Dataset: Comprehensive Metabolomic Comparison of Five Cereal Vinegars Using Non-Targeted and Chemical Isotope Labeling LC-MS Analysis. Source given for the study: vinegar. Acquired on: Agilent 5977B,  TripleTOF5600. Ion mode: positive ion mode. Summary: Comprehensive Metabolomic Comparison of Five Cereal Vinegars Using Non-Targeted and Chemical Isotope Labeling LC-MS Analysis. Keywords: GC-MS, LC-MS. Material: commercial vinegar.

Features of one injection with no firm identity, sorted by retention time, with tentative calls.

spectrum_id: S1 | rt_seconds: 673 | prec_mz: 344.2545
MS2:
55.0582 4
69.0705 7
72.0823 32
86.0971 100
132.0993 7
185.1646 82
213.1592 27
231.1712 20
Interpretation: Tentatively Val-Leu-Ile, CCC(C)C(NC(=O)C(CC(C)C)NC(=O)C(N)C(C)C)C(=O)O or a related isomer (C17H33N3O4, [M+H]+). Class: Polypeptides. (p = 0.52).
Fragment ions: 69.0705 C5H9+ | 86.0971 C5H12N+ | 185.1646 C10H21N2O+ | 213.1592 C11H21N2O2+ | 231.1712 C11H23N2O3+
Candidates for C17H33N3O4 [M+H]+, with the chance of each: 0.06 Val-Ile-Ile, CCC(C)C(NC(=O)C(NC(=O)C(N)C(C)C)C(C)CC)C(=O)O | 0.04 Val-Ile-Leu, CCC(C)C(NC(=O)C(N)C(C)C)C(=O)NC(CC(C)C)C(=O)O | 0.03 Val-Leu-Ile, CCC(C)C(NC(=O)C(CC(C)C)NC(=O)C(N)C(C)C)C(=O)O | 0.87 something else

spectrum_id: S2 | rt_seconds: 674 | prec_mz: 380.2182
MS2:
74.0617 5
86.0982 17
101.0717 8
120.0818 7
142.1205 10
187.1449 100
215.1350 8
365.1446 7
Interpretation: Tentatively Thr-Ile-Phe, CCC(C)C(NC(=O)C(N)C(C)O)C(=O)NC(Cc1ccccc1)C(=O)O or a related isomer (C19H29N3O5, [M+H]+). Class: Polypeptides. (p = 0.53).
Fragment ions: 101.0717 C4H9N2O+ | 120.0818 C8H10N+ | 187.1449 C9H19N2O2+
Candidates for C19H29N3O5 [M+H]+, with the chance of each: 0.41 Thr-Ile-Phe, CCC(C)C(NC(=O)C(N)C(C)O)C(=O)NC(Cc1ccccc1)C(=O)O | 0.07 Thr-Leu-Phe, CC(C)CC(NC(=O)C(N)C(C)O)C(=O)NC(Cc1ccccc1)C(=O)O | 0.52 something else

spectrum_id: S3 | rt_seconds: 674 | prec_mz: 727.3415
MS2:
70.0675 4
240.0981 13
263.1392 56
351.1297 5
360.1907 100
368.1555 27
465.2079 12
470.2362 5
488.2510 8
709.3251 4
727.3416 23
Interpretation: Ion formula probably C34H47N8O10+. This ion alone may not settle the call. (p = 0.75).
Fragment ions: 240.0981 C10H14N3O4+ | 263.1392 C14H19N2O3+ | 727.3416 C34H47N8O10+ precursor

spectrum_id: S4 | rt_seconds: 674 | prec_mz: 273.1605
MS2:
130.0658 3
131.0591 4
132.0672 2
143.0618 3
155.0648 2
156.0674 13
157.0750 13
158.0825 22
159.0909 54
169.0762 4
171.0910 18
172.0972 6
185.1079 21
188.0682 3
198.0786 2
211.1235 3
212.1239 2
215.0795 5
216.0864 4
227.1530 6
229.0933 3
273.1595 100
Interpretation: Low-mass fragments fit 130.0658 C9H8N+. No formula scored well. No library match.

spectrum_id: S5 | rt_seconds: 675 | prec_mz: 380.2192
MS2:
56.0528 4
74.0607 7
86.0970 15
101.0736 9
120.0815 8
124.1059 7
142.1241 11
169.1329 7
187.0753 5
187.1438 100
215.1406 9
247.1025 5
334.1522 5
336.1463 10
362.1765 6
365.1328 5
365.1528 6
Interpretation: Tentatively Thr-Ile-Phe, CCC(C)C(NC(=O)C(N)C(C)O)C(=O)NC(Cc1ccccc1)C(=O)O or a related isomer (C19H29N3O5, [M+H]+). Class: Polypeptides. (p = 0.52).
Fragment ions: 74.0607 C3H8NO+ | 86.0970 C5H12N+ | 120.0815 C8H10N+ | 142.1241 C8H16NO+ | 169.1329 C9H17N2O+ | 187.0753 C12H11O2+ | 187.1438 C9H19N2O2+ | 215.1406 C10H19N2O3+
Candidates for C19H29N3O5 [M+H]+, with the chance of each: 0.41 Thr-Ile-Phe, CCC(C)C(NC(=O)C(N)C(C)O)C(=O)NC(Cc1ccccc1)C(=O)O | 0.07 Thr-Leu-Phe, CC(C)CC(NC(=O)C(N)C(C)O)C(=O)NC(Cc1ccccc1)C(=O)O | 0.52 something else

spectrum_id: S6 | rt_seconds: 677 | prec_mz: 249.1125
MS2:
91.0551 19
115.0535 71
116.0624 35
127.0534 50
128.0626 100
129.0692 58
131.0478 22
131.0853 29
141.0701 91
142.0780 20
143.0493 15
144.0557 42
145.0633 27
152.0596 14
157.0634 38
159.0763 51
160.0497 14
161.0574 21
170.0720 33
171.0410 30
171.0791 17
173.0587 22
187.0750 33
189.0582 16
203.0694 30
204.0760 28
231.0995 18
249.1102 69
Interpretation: Low-mass fragments fit 141.0701 C11H9+, 131.0853 C10H11+, 91.0551 C7H7+. Often a marker: 91.0551 (benzyl or tropylium); isomers are possible. No formula scored well. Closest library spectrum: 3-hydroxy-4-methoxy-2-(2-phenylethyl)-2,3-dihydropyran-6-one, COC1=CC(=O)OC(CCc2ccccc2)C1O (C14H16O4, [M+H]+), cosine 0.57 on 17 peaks; too weak to name it.

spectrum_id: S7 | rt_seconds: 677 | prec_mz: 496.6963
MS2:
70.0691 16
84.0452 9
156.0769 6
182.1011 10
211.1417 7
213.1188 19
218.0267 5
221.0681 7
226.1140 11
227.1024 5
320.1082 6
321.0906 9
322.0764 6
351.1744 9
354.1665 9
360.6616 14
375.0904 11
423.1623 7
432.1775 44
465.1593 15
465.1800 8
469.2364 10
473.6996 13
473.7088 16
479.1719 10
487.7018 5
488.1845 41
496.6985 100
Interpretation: Low-mass fragments fit 84.0452 C4H6NO+. Often a marker: 84.0452 (glutamate or glutamine fragment); isomers are possible. No formula scored well. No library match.

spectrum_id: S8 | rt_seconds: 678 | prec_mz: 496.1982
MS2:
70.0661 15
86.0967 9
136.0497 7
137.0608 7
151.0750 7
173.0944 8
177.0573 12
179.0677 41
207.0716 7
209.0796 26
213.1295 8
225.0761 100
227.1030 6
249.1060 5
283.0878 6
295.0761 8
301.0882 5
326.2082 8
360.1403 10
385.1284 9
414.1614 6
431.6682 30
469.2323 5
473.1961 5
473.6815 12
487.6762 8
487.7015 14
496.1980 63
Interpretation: Low-mass fragments fit 86.0967 C5H12N+, 70.0661 C4H8N+. Often a marker: 70.0661 (proline immonium); isomers are possible. No formula scored well. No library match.
